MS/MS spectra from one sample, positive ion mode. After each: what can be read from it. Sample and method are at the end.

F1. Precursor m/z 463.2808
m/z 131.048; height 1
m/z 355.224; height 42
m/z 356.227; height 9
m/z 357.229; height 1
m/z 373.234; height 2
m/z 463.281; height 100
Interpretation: Likely formula C28H40O4 ([M+Na]+, ion C28H40NaO4+). Estimated probability 0.76. Retention time: 464 s.
Peak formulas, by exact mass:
- 355.224 C21H32NaO3+ (loss of C7H8O)
- 463.281 C28H40NaO4+ (precursor)
Chance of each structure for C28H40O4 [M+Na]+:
- Jiangxienone, CC(C)C(C)C=CC(C)C1CCC2C(=CC(=O)OC3(C)CCC=CC3=O)C(=O)CCC21C, p=0.48
- something else, p=0.52

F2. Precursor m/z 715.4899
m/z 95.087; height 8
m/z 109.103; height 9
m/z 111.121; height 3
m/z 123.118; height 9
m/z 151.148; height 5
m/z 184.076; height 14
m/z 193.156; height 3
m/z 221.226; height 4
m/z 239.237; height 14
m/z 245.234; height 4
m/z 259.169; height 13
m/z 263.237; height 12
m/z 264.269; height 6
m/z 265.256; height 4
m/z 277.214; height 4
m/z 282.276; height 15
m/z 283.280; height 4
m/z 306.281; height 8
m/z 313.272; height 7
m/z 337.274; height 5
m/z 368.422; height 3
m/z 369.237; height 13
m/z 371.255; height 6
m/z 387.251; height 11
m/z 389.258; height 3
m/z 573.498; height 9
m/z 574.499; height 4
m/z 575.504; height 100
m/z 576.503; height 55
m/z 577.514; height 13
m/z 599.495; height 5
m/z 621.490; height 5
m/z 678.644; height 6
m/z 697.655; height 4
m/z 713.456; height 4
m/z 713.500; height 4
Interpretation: Composition C44H68NaO6+; not identified further. Another ion of the same compound would help confirm this. Some main peaks are unassigned, so the spectrum may be mixed. Retention time: 469 s.

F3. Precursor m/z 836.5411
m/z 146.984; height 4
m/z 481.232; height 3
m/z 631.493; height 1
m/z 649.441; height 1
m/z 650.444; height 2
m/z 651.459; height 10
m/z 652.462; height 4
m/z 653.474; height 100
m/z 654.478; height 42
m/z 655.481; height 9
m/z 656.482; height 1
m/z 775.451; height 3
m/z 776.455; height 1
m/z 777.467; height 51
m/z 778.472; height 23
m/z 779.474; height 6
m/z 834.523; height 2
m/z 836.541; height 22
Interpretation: Likely formula C44H80NO10P ([M+Na]+, ion C44H80NNaO10P+). Estimated probability 0.89. Retention time: 461 s.
Peak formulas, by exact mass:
- 777.467 C41H71NaO10P+ (loss of C3H9N)
- 836.541 C44H80NNaO10P+ (precursor)

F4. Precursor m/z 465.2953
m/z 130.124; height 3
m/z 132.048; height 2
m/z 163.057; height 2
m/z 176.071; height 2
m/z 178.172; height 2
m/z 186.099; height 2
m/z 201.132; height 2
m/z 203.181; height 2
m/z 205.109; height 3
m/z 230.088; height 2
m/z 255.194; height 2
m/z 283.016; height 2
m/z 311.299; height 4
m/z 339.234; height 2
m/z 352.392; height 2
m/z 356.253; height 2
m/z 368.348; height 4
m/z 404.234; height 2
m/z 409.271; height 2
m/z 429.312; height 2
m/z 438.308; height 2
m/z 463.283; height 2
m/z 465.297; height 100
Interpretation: Ion formula probably C28H42NaO4+. Another ion of the same compound would help confirm this. Retention time: 459 s.

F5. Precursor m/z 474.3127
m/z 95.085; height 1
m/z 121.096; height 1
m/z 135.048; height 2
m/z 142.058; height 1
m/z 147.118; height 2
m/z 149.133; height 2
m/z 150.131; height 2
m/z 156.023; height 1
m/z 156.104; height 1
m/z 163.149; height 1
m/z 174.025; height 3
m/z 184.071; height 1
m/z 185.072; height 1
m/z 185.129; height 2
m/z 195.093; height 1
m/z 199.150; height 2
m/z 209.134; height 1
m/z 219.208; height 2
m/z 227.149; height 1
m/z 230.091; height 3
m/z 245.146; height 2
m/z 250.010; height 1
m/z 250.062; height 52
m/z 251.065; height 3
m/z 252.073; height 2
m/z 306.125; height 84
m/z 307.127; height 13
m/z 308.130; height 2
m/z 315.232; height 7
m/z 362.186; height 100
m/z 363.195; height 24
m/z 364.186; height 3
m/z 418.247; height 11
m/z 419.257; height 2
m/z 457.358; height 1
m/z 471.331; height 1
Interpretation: Ion formula probably C28H45NO3P+. Likely class: Benzene and substituted derivatives. Estimated probability 0.72. Retention time: 471 s.
Peak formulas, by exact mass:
- 250.062 C12H13NO3P+
- 306.125 C16H21NO3P+ (loss of C12H24)
- 363.195 C20H30NO3P+•
Chance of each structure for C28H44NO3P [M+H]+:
- CC(C)(C)c1ccc(OP(N)(=O)Oc2ccc(C(C)(C)C)cc2C(C)(C)C)c(C(C)(C)C)c1 (in silico), p=0.18
- something else, p=0.82

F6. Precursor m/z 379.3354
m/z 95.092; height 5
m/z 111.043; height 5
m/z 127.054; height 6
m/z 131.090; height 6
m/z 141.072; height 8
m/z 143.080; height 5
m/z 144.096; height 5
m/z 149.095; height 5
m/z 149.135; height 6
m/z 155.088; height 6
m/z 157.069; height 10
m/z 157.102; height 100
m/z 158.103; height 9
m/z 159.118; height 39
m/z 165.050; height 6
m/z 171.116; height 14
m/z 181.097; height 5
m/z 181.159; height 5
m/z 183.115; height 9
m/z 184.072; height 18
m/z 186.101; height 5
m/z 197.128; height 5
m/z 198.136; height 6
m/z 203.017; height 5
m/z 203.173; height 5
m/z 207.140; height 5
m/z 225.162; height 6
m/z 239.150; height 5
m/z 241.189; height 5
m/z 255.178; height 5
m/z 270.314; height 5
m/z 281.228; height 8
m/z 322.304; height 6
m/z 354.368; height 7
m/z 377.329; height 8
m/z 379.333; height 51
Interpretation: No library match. Formula candidates: C28H43+ 0.46. By mass alone: 159.118 C12H15+, 157.102 C12H13+, 127.054 C10H7+. Retention time: 499 s.

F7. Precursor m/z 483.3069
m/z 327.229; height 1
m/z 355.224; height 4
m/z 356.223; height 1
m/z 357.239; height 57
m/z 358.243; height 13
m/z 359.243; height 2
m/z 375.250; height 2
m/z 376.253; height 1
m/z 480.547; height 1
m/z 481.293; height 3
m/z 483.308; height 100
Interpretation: Ion formula probably C28H44NaO5+. Estimated probability 0.66. Retention time: 447 s.
Peak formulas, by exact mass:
- 355.224 C21H32NaO3+ (loss of C7H12O2)
- 357.239 C21H34NaO3+ (loss of C7H10O2)
- 483.308 C28H44NaO5+ (precursor)
Chance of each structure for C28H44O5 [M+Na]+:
- Chaxine D, CC(C)C(C)CCC(C)C1CCC2C(=CC(=O)OC3(C)CCC(O)CC3=O)C(=O)CCC21C, p=0.23
- something else, p=0.77

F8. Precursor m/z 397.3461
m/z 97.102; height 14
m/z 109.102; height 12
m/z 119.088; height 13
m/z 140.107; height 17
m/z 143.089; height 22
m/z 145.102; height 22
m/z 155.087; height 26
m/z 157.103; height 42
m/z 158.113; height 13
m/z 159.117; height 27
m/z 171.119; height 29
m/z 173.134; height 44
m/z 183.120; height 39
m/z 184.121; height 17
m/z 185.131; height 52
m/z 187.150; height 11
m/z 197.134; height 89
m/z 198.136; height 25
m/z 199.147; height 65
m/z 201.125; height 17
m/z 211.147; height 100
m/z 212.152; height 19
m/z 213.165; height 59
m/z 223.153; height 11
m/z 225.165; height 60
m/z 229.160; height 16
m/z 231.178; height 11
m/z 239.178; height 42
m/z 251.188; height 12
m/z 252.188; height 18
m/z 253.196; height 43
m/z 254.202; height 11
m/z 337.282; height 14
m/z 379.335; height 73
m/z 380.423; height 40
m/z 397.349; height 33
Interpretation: Composition C28H45O+; not identified further. Retention time: 499 s.

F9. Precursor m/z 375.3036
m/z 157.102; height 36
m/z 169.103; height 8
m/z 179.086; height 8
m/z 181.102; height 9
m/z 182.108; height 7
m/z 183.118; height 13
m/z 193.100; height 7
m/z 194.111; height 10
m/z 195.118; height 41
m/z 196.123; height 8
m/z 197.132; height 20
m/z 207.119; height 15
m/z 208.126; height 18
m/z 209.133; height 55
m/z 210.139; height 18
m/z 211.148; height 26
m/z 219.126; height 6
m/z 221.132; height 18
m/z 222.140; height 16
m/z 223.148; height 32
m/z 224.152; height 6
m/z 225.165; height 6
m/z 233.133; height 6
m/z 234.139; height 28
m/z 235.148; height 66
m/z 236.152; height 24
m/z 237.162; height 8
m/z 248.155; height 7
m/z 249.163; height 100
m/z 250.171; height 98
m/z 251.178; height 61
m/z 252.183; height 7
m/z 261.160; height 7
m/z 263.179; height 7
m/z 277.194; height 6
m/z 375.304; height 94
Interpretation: Ion formula probably C28H39+. May be an in-source fragment. Estimated probability 0.89. Retention time: 478 s.
Peak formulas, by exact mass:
- 157.102 C12H13+
- 169.103 C13H13+
- 179.086 C14H11+ (loss of C14H28)
- 181.102 C14H13+ (loss of C14H26)
- 183.118 C14H15+ (loss of C14H24)
- 195.118 C15H15+ (loss of C13H24)
- 197.132 C15H17+ (loss of C13H22)
- 207.119 C16H15+ (loss of C12H24)
- 208.126 C16H16+•
- 209.133 C16H17+ (loss of C12H22)
- 211.148 C16H19+ (loss of C12H20)
- 221.132 C17H17+ (loss of C11H22)
- 222.140 C17H18+•
- 223.148 C17H19+ (loss of C11H20)
- 225.165 C17H21+ (loss of C11H18)
- 233.133 C18H17+ (loss of C10H22)
- 235.148 C18H19+ (loss of C10H20)
- 249.163 C19H21+ (loss of C9H18)
- 250.171 C19H22+•
- 263.179 C20H23+ (loss of C8H16)
- 375.304 C28H39+ (precursor)

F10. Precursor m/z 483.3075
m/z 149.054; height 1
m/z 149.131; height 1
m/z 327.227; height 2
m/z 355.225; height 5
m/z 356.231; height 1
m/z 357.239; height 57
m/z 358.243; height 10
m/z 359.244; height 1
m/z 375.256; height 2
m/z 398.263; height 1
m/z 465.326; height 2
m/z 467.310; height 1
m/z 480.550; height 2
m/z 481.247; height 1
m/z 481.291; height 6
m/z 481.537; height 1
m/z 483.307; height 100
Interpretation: Ion formula probably C28H44NaO5+. Estimated probability 0.66. Retention time: 448 s.
Peak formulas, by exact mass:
- 355.225 C21H32NaO3+ (loss of C7H12O2)
- 357.239 C21H34NaO3+ (loss of C7H10O2)
- 483.307 C28H44NaO5+ (precursor)
Chance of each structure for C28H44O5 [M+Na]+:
- Chaxine D, CC(C)C(C)CCC(C)C1CCC2C(=CC(=O)OC3(C)CCC(O)CC3=O)C(=O)CCC21C, p=0.23
- something else, p=0.77

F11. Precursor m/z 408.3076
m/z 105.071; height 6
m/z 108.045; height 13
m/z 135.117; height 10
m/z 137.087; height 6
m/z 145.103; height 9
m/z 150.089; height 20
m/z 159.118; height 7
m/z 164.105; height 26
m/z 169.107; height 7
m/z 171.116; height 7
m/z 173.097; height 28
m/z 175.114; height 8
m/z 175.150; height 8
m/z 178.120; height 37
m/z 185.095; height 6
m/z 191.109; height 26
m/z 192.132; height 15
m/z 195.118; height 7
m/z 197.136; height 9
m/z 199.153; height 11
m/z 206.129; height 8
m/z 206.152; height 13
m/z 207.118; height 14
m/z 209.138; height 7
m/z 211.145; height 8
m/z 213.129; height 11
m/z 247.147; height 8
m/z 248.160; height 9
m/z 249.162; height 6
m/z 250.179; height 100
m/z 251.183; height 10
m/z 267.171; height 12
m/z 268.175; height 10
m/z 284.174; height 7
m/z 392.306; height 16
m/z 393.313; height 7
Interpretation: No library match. Formula candidates: C24H42NO4+ 0.10. By mass alone: 159.118 C12H15+, 145.103 C11H13+, 135.117 C10H15+, 105.071 C8H9+. Retention time: 463 s.

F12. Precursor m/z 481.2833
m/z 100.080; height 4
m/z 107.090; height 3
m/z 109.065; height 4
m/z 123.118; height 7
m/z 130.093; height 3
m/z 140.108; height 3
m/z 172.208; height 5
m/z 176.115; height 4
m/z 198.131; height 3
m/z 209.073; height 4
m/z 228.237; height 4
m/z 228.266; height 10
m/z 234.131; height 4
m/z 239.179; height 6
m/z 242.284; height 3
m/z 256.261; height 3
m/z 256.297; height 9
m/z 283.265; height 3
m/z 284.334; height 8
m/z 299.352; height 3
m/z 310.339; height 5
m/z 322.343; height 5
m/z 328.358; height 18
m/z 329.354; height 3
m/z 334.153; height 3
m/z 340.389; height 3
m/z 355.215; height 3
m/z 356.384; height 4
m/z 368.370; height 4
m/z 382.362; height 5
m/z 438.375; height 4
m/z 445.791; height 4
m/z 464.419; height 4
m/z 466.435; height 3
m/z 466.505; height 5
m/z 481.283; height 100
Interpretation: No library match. No confident formula. By mass alone: 172.208 C11H26N+, 123.118 C9H15+. Retention time: 512 s.

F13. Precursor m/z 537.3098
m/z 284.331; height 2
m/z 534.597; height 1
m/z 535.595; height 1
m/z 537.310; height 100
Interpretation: Ion formula probably C31H47NaO4P+. Another ion of the same compound would help confirm this. Retention time: 494 s.

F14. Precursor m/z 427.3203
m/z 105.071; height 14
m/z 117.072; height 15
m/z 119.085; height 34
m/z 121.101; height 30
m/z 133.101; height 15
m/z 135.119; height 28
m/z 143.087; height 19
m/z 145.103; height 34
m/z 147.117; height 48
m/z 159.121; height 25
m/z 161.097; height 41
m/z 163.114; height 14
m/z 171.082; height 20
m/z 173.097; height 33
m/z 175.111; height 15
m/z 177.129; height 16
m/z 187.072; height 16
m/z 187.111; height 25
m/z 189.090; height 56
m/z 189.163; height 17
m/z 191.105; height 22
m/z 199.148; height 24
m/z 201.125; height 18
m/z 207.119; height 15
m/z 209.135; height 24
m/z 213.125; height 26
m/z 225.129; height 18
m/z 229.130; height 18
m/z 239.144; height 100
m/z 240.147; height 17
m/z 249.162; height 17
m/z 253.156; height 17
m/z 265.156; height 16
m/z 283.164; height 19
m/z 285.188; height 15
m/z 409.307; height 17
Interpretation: Ion formula probably C28H43O3+. Likely class: Steroids and steroid derivatives. Estimated probability 0.79. Retention time: 455 s.
Peak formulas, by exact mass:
- 105.071 C8H9+
- 119.085 C9H11+
- 121.101 C9H13+
- 133.101 C10H13+
- 143.087 C11H11+
- 145.103 C11H13+
- 147.117 C11H15+
- 161.097 C11H13O+
- 171.082 C12H11O+
- 173.097 C12H13O+
- 177.129 C12H17O+
- 189.090 C12H13O2+
- 199.148 C15H19+
- 225.129 C16H17O+
- 239.144 C17H19O+ (loss of C11H24O2)
- 285.188 C19H25O2+ (loss of C9H18O)
Chance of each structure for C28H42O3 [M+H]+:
- C=C(C)C(C)C=CC(C)C1CCC2C1(C)CCC1C23C=CC2(CC(O)CCC12C)OO3, p=0.18
- C=C(C=CC(C)C1CCC2C1(C)CCC1C23C=CC2(CC(O)CCC12C)OO3)C(C)C, p=0.06
- something else, p=0.76

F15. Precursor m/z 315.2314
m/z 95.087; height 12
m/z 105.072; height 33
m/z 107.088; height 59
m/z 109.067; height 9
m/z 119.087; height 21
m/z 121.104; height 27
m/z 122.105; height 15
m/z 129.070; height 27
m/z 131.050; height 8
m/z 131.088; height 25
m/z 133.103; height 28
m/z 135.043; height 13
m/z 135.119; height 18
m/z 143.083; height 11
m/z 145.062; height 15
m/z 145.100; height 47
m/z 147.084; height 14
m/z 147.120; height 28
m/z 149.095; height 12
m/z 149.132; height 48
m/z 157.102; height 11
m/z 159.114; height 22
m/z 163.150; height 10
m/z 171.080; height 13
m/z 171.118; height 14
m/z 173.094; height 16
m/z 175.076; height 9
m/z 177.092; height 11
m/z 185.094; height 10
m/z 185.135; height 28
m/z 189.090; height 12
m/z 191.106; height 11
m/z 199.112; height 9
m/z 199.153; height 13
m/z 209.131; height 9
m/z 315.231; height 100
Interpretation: Composition C21H31O2+; not identified further. A better scan would help confirm this. Some main peaks are unassigned, so the spectrum may be mixed. Retention time: 440 s.

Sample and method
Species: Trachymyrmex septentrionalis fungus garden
Instrument: maXis
Study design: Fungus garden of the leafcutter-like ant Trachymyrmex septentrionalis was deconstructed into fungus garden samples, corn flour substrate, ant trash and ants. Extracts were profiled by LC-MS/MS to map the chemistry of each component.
Sample metadata: material: fungus garden; method: C18 reversed phase, ESI positive, maXis Q-TOF; extract: dichloromethane:methanol 2:1
Dataset: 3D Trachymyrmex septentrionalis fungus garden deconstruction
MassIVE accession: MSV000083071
